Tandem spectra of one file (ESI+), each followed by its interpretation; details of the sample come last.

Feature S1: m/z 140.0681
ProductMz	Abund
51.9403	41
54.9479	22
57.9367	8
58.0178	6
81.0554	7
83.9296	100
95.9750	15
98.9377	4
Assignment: Reads as inorganic or metal-containing ion.

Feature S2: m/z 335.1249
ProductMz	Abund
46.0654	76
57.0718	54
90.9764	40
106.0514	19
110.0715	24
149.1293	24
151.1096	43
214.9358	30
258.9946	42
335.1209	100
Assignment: Fragments with one fitting formula: 110.0715 C5H8N3+, 46.0654 C2H8N+. Commonly read as 110.0715 (histidine immonium), though other structures fit.

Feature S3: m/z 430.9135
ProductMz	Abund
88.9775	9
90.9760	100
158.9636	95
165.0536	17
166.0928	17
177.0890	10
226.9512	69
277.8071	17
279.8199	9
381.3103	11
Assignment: Likely salt cluster ion: C6H6O12Na7+.

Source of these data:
Organism: Homo sapiens
Mass spectrometer: 6545 Q-TOF LC/MS
Dataset: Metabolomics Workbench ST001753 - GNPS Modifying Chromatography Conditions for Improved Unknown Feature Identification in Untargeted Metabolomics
